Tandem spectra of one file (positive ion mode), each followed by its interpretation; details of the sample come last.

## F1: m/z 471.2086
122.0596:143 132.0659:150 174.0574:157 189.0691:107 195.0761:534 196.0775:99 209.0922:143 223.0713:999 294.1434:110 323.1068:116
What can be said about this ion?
Low-mass fragments fit 132.0659 C5H10NO3+, 122.0596 C7H8NO+. No formula scored well. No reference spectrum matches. RT 32 s.

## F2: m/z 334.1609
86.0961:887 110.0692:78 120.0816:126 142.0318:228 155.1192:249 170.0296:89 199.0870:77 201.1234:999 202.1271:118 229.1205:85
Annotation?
C13H24N3O7+; most likely C13H23N3O7 as [M+H]+. No structure assigned. This scan alone may not settle the call. RT 32 s.
Annotated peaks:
- 86.0961: C5H12N+
- 120.0816: C8H10N+
- 170.0296: C3H8NO7+ loss of C10H16N2
- 199.0870: C12H11N2O+ loss of CH13NO6
- 201.1234: C9H17N2O3+ loss of C4H7NO4

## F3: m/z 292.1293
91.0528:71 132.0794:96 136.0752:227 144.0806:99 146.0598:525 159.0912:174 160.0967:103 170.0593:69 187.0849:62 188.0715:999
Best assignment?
Ion formula C14H18N3O4+; adduct and structure open. Class: Carboxylic acids and derivatives. RT 87 s.
Annotated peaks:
- 136.0752: C8H10NO+ loss of C6H8N2O3
- 144.0806: C10H10N+ loss of C4H8N2O4
- 146.0598: C9H8NO+ loss of C5H10N2O3
- 159.0912: C10H11N2+ loss of C4H7NO4
- 160.0967: C7H14NO3+ loss of C7H4N2O
- 170.0593: C11H8NO+ loss of C3H10N2O3
Chance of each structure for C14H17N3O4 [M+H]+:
- NC(CO)C(=O)NC(Cc1c[nH]c2ccccc12)C(=O)O: 0.30
- Trp-Ser, NC(Cc1c[nH]c2ccccc12)C(=O)NC(CO)C(=O)O: 0.03
- not listed: 0.67

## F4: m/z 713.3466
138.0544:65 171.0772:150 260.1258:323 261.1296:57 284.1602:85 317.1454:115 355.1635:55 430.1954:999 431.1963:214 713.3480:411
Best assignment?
Best ion formula, uncertain: C30H49N8O12+. Class: Polypeptides. RT 143 s.
Annotated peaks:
- 138.0544: C7H8NO2+
- 171.0772: C7H11N2O3+
- 260.1258: C11H14N7O+
- 284.1602: C13H22N3O4+
- 317.1454: C12H21N4O6+
- 713.3480: C30H49N8O12+ (precursor)

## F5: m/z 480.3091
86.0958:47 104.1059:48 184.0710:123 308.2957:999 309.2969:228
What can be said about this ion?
Tentatively GP-NAE 18:1, CCCCCCCCC=CCCCCCCCC(=O)NCCOP(=O)(O)OCC(O)CO or a related isomer (C23H46NO7P, [M+H]+). Class: Glycerophospholipids. RT 400 s.
Annotated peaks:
- 86.0958: C5H12N+
- 308.2957: C20H38NO+ loss of C3H9O6P
Chance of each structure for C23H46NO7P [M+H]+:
- GP-NAE 18:1, CCCCCCCCC=CCCCCCCCC(=O)NCCOP(=O)(O)OCC(O)CO: 0.61
- not listed: 0.39

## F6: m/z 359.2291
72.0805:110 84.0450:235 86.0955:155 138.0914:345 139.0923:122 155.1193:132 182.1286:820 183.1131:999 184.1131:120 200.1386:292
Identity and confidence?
Tentatively Gln-Val-Leu, CC(C)CC(NC(=O)C(NC(=O)C(N)CCC(N)=O)C(C)C)C(=O)O or a related isomer (C16H30N4O5, [M+H]+). Class: Carboxylic acids and derivatives. RT 135 s.
Annotated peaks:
- 72.0805: C4H10N+
- 84.0450: C4H6NO+
- 86.0955: C5H12N+
- 138.0914: C8H12NO+
- 182.1286: C9H16N3O+ loss of C7H15NO4
- 183.1131: C9H15N2O2+ loss of C7H16N2O3
- 200.1386: C9H18N3O2+ loss of C7H13NO3
Chance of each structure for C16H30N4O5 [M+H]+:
- Gln-Val-Leu, CC(C)CC(NC(=O)C(NC(=O)C(N)CCC(N)=O)C(C)C)C(=O)O: 0.37
- Gln-Val-Ile, CCC(C)C(NC(=O)C(NC(=O)C(N)CCC(N)=O)C(C)C)C(=O)O: 0.11
- not listed: 0.52

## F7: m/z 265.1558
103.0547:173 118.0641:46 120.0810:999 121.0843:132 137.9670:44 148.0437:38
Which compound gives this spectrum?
[M+H]+ of C14H20N2O3; probably Phenylalanylvaline, CC(C)C(NC(=O)C(N)Cc1ccccc1)C(=O)O or a near isomer. Class: Carboxylic acids and derivatives. RT 96 s.
Annotated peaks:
- 103.0547: C8H7+ loss of C6H14N2O3
- 118.0641: C8H8N+ loss of C6H13NO3
- 120.0810: C8H10N+ loss of C6H11NO3
Chance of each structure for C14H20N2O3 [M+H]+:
- Phenylalanylvaline, CC(C)C(NC(=O)C(N)Cc1ccccc1)C(=O)O: 0.38
- not listed: 0.62

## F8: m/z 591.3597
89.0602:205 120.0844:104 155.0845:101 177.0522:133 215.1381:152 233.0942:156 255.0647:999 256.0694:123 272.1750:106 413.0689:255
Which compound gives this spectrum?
[M+H]+ of C26H54O14; best candidate, uncertain: HO-PEG13-OH, OCCOCCOCCOCCOCCOCCOCCOCCOCCOCCOCCOCCOCCO. This scan alone may not settle the call. RT 205 s.
Annotated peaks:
- 89.0602: C4H9O2+
- 155.0845: C12H11+
- 255.0647: C15H11O4+
Chance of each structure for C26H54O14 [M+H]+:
- HO-PEG13-OH, OCCOCCOCCOCCOCCOCCOCCOCCOCCOCCOCCOCCOCCO: 0.51
- not listed: 0.49

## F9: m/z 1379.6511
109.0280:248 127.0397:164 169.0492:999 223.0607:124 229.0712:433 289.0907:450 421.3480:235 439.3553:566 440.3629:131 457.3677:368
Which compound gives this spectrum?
Best ion formula, uncertain: C65H103O31+. RT 279 s.
Annotated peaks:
- 109.0280: C6H5O2+
- 127.0397: C6H7O3+
- 169.0492: C8H9O4+
- 223.0607: C11H11O5+
- 229.0712: C10H13O6+
- 289.0907: C12H17O8+
- 439.3553: C30H47O2+
- 457.3677: C30H49O3+

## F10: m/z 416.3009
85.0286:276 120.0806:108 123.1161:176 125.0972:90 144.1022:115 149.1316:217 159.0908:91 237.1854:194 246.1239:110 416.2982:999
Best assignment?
Best ion formula, uncertain: C22H42NO6+. RT 229 s.

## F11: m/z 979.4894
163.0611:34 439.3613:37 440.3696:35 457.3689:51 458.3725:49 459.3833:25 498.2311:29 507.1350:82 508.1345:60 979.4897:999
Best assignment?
Best ion formula, uncertain: C48H76NaO19+. This ion alone may not settle the call. RT 283 s.
Annotated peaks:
- 457.3689: C30H49O3+
- 459.3833: C30H51O3+
- 979.4897: C48H76NaO19+ (precursor)

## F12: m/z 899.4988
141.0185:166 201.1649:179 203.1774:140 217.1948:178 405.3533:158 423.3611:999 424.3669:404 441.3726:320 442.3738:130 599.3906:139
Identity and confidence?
Low-mass fragments fit 141.0185 C6H5O4+. No formula scored well. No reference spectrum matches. RT 320 s.

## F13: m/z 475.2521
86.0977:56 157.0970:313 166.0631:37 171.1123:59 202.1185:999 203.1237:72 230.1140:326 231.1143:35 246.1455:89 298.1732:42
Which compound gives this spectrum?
Best ion formula, uncertain: C19H35N6O8+. RT 107 s.
Annotated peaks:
- 157.0970: C7H13N2O2+
- 171.1123: C8H15N2O2+
- 202.1185: C8H16N3O3+
- 230.1140: C9H16N3O4+
- 246.1455: C10H20N3O4+

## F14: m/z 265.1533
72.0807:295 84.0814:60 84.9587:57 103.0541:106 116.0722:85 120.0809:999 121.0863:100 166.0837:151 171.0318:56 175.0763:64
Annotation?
C14H21N2O3+; most likely C14H20N2O3 as [M+H]+. No structure assigned. Class: Carboxylic acids and derivatives. RT 127 s.
Annotated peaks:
- 72.0807: C4H10N+ loss of C10H11NO3
- 84.0814: C5H10N+ loss of C9H11NO3
- 103.0541: C8H7+ loss of C6H14N2O3
- 120.0809: C8H10N+ loss of C6H11NO3
Chance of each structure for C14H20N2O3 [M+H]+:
- Valylphenylalanine, CC(C)C(N)C(=O)NC(Cc1ccccc1)C(=O)O: 0.10
- not listed: 0.90

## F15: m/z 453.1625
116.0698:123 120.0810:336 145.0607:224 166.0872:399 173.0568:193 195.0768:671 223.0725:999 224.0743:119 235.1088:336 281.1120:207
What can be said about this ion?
C19H25N4O9+; most likely C19H24N4O9 as [M+H]+. No structure assigned. RT 92 s.

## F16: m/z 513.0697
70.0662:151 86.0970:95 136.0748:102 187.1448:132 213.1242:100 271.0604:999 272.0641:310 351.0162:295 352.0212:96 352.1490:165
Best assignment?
Precursor loses C6H10O5 to 351.0162. No formula scored well. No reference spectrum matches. RT 185 s.

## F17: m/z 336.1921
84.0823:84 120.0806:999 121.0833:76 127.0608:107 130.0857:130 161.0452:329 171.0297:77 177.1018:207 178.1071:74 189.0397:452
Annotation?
C17H26N3O4+; most likely C17H25N3O4 as [M+H]+. No structure assigned. RT 196 s.
Annotated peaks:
- 120.0806: C8H10N+
- 130.0857: C6H12NO2+
- 177.1018: C10H13N2O+ loss of C7H13NO3
Chance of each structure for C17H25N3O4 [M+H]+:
- Phe-Gly-Ile, CCC(C)C(NC(=O)CNC(=O)C(N)Cc1ccccc1)C(=O)O: 0.12
- Gly-Phe-Leu, CC(C)CC(NC(=O)C(Cc1ccccc1)NC(=O)CN)C(=O)O: 0.09
- Phe-Gly-Leu, CC(C)CC(NC(=O)CNC(=O)C(N)Cc1ccccc1)C(=O)O: 0.07
- Gly-Phe-Ile, CCC(C)C(NC(=O)C(Cc1ccccc1)NC(=O)CN)C(=O)O: 0.07
- CC(=O)NC(Cc1ccccc1)C(=O)NC(CCCCN)C(=O)O: 0.03
- not listed: 0.62

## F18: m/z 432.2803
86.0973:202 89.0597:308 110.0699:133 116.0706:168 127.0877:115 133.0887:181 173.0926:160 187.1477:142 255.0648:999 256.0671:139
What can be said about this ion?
Best ion formula, uncertain: C18H42NO10+. The call may need more than this one scan. Much of the strong signal is not assigned to this ion. RT 180 s.

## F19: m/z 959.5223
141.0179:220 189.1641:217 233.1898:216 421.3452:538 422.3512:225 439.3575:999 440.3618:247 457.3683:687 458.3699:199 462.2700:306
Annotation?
C48H79O19+; most likely C48H78O19 as [M+H]+. No structure assigned. RT 269 s.
Annotated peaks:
- 141.0179: C6H5O4+
- 189.1641: C14H21+
- 233.1898: C16H25O+
- 421.3452: C30H45O+
- 439.3575: C30H47O2+
- 457.3683: C30H49O3+
Chance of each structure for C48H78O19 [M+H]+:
- CC1OC(OC2C(OC3C(OC4CCC5(C)C(CCC6(C)C5CC=C5C7CC(C)(CO)CC(O)C7(C)CCC56C)C4(C)CO)OC(C(=O)O)C(O)C3O)OC(CO)C(O)C2O)C(O)C(O)C1O: 0.15
- soyasaponin A3, CC1OC(OC2C(OC3C(OC4CCC5(C)C(CCC6(C)C5CC=C5C7CC(C)(C)C(O)C(O)C7(C)CCC56C)C4(C)CO)OC(C(=O)O)C(O)C3O)OC(CO)C(O)C2O)C(O)C(O)C1O: 0.08
- not listed: 0.77

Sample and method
Sample origin: Acinonyx jubatus
Instrument: maXis
Extract: 50% methanol
Method: C18 UHPLC, maXis Q-TOF, positive mode
Material: feces
Treatment: beef-only diet
Project: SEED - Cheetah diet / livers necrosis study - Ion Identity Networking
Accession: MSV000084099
